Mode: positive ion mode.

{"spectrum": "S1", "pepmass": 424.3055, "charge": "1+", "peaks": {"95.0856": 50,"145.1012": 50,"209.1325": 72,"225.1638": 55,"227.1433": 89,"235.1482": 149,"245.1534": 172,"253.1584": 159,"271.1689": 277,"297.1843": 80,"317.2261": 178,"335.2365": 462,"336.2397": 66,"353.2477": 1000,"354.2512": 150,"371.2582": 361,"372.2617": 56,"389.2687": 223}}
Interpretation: Tentatively 7-Ketodeoxycholic acid, CC(CCC(=O)O)C1CCC2C3C(=O)CC4CC(O)CCC4(C)C3CC(O)C12C (C24H38O5, [M+NH4]+). Estimated probability 0.67. RT = 4.6 min.
Possible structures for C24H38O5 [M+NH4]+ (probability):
  7-Ketodeoxycholic acid, CC(CCC(=O)O)C1CCC2C3C(=O)CC4CC(O)CCC4(C)C3CC(O)C12C, p=0.67
  none of these, p=0.33
Peaks:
  95.0856: C7H11+
  145.1012: C11H13+
  209.1325: C16H17+
  225.1638: C17H21+
  227.1433: C16H19O+
  335.2365: C24H31O+ (H11NO4 lost)
  353.2477: C24H33O2+ (H9NO3 lost)
  371.2582: C24H35O3+ (2 H2O + NH3 lost)
  389.2687: C24H37O4+ (H2O + NH3 lost)

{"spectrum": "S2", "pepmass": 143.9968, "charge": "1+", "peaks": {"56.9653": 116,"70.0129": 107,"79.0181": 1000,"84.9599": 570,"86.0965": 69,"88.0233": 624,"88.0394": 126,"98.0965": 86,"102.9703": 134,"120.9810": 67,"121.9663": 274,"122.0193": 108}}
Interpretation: By mass alone: 79.0181 C5H3O+. No formula scored well. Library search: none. RT = 4.8 min

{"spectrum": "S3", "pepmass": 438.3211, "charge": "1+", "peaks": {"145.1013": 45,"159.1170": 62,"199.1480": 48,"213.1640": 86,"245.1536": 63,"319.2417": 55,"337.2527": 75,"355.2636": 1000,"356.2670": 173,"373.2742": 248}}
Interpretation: Tentative composition C25H44NO5+. Estimated probability 0.59. RT = 4.9 min.
Peaks:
  145.1013: C11H13+
  159.1170: C12H15+
  199.1480: C15H19+
  213.1640: C16H21+
  319.2417: C24H31+
  337.2527: C24H33O+
  355.2636: C24H35O2+ (CH9NO3 lost)
  373.2742: C24H37O3+ (CH7NO2 lost)

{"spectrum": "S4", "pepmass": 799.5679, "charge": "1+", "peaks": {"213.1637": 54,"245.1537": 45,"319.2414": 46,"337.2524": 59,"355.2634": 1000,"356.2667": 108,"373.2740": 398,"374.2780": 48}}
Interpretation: Tentative composition C48H79O9+. This ion alone may not settle the call. Estimated probability 0.59. RT = 4.9 min.
Peaks:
  213.1637: C16H21+
  245.1537: C16H21O2+
  319.2414: C24H31+
  337.2524: C24H33O+
  355.2634: C24H35O2+
  373.2740: C24H37O3+

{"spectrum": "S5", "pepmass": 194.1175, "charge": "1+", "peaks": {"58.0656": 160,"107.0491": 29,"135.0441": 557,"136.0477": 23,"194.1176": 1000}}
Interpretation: Tentatively (4-carboxyphenyl)methyl-trimethylazanium, C[N+](C)(C)Cc1ccc(C(=O)O)cc1 (C11H16NO2, [M]+). Estimated probability 0.58. RT = 4.8 min.
Possible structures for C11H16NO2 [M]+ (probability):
  (4-carboxyphenyl)methyl-trimethylazanium, C[N+](C)(C)Cc1ccc(C(=O)O)cc1, p=0.58
  (3-carboxyphenyl)methyl-trimethylazanium, C[N+](C)(C)Cc1cccc(C(=O)O)c1, p=0.06
  none of these, p=0.36
Peaks:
  58.0656: C3H8N+
  107.0491: C7H7O+ (C4H9NO lost)
  135.0441: C8H7O2+ (C3H9N lost)
  194.1176: precursor

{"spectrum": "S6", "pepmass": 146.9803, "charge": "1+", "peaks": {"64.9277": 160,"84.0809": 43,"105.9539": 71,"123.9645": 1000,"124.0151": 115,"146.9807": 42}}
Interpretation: Likely inorganic or metal-containing ion. This scan alone may not settle the call. Estimated probability 0.78. RT = 4.9 min

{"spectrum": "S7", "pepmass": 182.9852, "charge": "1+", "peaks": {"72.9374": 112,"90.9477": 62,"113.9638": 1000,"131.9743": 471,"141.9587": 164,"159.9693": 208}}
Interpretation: Likely inorganic or metal-containing ion. Estimated probability 0.80. RT = 4.9 min

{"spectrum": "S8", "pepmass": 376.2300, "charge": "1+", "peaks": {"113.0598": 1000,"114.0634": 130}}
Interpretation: By mass alone: 113.0598 C6H9O2+. Ranked ion formulas (unconfirmed): C16H35NNaO7+ (60% of fragment height); C22H34NO2S+ (60% of fragment height). The first would be C16H35NO7 as [M+Na]+. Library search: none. RT = 4.8 min

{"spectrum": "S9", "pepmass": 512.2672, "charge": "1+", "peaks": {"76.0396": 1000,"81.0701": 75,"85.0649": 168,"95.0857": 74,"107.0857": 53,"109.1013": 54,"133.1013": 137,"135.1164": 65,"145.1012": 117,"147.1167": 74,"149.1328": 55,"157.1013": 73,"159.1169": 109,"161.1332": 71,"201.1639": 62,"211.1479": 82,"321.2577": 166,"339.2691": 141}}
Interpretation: C26H42NO7S+; most likely C26H41NO7S as [M+H]+. No structure assigned. Class: Steroids and steroid derivatives. Estimated probability 0.72. RT = 4.7 min.
Possible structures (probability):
  CC(CCC(=O)NCC(=O)O)C1CCC2C3CC=C4CC(OS(=O)(=O)O)CCC4(C)C3CCC12C as [M+H]+, p=0.27
  CC(CCC(=O)NCC(=O)O)C1CCC2C3C(O)CC4CC(OS(=O)(=O)O)CCC4(C)C3CCC12C as [M+H-H2O]+, p=0.05
  none of these, p=0.68
Peaks:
  76.0396: C2H6NO2+
  81.0701: C6H9+
  85.0649: C5H9O+
  95.0857: C7H11+
  107.0857: C8H11+
  109.1013: C8H13+
  133.1013: C10H13+
  135.1164: C10H15+
  145.1012: C11H13+
  147.1167: C11H15+
  149.1328: C11H17+
  157.1013: C12H13+
  159.1169: C12H15+
  161.1332: C12H17+
  201.1639: C15H21+
  211.1479: C16H19+
  321.2577: C24H33+
  339.2691: C24H35O+

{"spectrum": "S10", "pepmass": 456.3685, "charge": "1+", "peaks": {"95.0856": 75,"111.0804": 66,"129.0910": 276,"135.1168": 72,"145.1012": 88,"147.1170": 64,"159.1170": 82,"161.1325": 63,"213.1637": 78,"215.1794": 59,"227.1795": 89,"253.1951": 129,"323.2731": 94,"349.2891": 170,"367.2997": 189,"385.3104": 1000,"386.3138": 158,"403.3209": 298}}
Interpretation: [M+NH4]+ of C26H46O5; a weak lead is CC(O)C(O)CCC(C)C1CCC2C3C(O)CC4CC(O)CCC4(C)C3CC(O)C12C or something close to it. Estimated probability 0.52. RT = 4.8 min.
Possible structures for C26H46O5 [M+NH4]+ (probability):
  CC(O)C(O)CCC(C)C1CCC2C3C(O)CC4CC(O)CCC4(C)C3CC(O)C12C, p=0.22
  CC(CCC(O)CCO)C1CCC2C3C(O)CC4CC(O)CCC4(C)C3CC(O)C12C, p=0.13
  none of these, p=0.65
Peaks:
  95.0856: C7H11+
  111.0804: C7H11O+
  129.0910: C7H13O2+
  135.1168: C10H15+
  145.1012: C11H13+
  147.1170: C11H15+
  159.1170: C12H15+
  161.1325: C12H17+
  213.1637: C16H21+
  215.1794: C16H23+
  227.1795: C17H23+
  323.2731: C24H35+
  367.2997: C26H39O+ (H11NO4 lost)
  385.3104: C26H41O2+ (H9NO3 lost)
  403.3209: C26H43O3+ (2 H2O + NH3 lost)

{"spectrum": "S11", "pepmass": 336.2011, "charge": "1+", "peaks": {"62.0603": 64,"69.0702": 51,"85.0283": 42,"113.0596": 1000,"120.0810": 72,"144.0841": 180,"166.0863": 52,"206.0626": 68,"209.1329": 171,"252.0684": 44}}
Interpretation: Tentative composition C15H30NO7+. Estimated probability 0.56. RT = 4.5 min.
Peaks:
  62.0603: C2H8NO+
  69.0702: C5H9+
  85.0283: C4H5O2+
  113.0596: C6H9O2+
  120.0810: C8H10N+
  166.0863: C9H12NO2+

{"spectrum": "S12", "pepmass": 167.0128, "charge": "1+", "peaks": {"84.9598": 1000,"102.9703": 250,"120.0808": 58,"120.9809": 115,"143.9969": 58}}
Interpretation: Likely inorganic or metal-containing ion. Estimated probability 0.80. RT = 4.8 min

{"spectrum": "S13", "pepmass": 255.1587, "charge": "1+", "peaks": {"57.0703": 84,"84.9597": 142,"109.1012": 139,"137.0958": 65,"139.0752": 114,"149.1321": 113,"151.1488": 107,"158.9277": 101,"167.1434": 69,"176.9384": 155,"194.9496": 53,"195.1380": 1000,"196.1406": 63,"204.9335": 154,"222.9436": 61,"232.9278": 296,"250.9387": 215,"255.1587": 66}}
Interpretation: C14H23O4+; most likely C14H22O4 as [M+H]+. No structure assigned. Estimated probability 0.89. RT = 4.7 min.
Peaks:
  57.0703: C4H9+
  109.1012: C8H13+
  137.0958: C9H13O+
  139.0752: C8H11O2+
  149.1321: C11H17+
  151.1488: C11H19+
  167.1434: C11H19O+ (C3H4O3 lost)
  195.1380: C12H19O2+ (C2H4O2 lost)
  255.1587: precursor

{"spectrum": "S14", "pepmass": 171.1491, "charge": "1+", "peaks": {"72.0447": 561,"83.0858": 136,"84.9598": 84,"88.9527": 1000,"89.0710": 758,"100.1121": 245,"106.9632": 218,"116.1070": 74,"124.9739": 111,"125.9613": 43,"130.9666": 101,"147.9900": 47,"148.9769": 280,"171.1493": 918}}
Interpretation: C9H19N2O+; most likely C9H18N2O as [M+H]+. No structure assigned. RT = 4.7 min

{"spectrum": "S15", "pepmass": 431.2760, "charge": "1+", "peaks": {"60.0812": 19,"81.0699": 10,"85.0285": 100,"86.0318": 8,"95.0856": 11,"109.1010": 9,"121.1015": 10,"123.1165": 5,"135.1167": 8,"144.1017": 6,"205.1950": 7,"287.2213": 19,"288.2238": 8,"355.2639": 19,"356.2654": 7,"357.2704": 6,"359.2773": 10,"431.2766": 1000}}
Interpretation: Tentatively cholic acid, CC(CCC(=O)O)C1CCC2C3C(O)CC4CC(O)CCC4(C)C3CC(O)C12C (C24H40O5, [M+Na]+). This ion alone may not settle the call. Estimated probability 0.57. RT = 4.9 min.
Peaks:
  81.0699: C6H9+
  85.0285: C4H5O2+
  95.0856: C7H11+
  109.1010: C8H13+
  121.1015: C9H13+
  123.1165: C9H15+
  135.1167: C10H15+
  205.1950: C15H25+
  287.2213: C16H31O4+
  355.2639: C24H35O2+ (H5NaO3 lost)
  431.2766: precursor

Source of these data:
Source: Homo sapiens
Acquired on: Q Exactive
Preparation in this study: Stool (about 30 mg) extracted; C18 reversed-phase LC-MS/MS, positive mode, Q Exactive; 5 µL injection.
Material: feces
Method: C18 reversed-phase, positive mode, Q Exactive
Clinical group: inflammatory bowel disease
Dataset: SEED - Hyperbaric
MassIVE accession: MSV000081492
